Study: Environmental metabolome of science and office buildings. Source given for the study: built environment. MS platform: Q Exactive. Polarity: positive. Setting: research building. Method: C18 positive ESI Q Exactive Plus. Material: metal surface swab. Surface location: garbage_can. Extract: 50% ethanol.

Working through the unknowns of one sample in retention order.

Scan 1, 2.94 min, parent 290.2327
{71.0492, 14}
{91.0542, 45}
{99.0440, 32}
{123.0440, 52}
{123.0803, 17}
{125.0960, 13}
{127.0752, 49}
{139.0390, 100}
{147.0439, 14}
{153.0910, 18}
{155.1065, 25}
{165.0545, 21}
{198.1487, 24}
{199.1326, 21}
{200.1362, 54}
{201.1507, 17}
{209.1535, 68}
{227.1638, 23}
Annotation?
Ion formula probably C15H32NO4+. Estimated probability 0.62.
Fragment ions: 71.0492: C4H7O+; 91.0542: C7H7+; 99.0440: C5H7O2+; 123.0440: C7H7O2+; 123.0803: C8H11O+; 125.0960: C8H13O+; 127.0752: C7H11O2+; 153.0910: C9H13O2+; 155.1065: C9H15O2+; 209.1535: C13H21O2+ (C2H11NO2 lost); 227.1638: C13H23O3+ (C2H9NO lost)

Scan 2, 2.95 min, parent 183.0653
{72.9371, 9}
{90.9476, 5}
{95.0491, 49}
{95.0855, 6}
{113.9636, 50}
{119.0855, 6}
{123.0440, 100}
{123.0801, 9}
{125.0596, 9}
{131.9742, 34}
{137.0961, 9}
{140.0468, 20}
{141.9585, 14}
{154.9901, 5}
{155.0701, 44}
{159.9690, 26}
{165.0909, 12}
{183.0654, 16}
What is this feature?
Tentatively Syringaldehyde, COc1cc(C=O)cc(OC)c1O or a related isomer (C9H10O4, [M+H]+). Estimated probability 0.55.
Candidates for C9H10O4 [M+H]+, with the chance of each: Syringaldehyde, COc1cc(C=O)cc(OC)c1O 0.19; other 0.81
Fragment ions: 95.0491: C6H7O+ (C3H4O3 lost); 95.0855: C7H11+ (C2O4 lost); 123.0440: C7H7O2+ (C2H4O2 lost); 125.0596: C7H9O2+ (C2H2O2 lost); 140.0468: C7H8O3+•; 155.0701: C8H11O3+ (CO lost); 183.0654: precursor

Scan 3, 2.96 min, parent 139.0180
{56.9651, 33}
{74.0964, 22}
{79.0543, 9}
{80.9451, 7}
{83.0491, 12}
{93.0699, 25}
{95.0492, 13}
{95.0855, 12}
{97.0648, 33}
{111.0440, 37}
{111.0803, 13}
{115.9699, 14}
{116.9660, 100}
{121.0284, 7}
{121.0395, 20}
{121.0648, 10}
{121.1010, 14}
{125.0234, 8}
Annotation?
Not annotated.
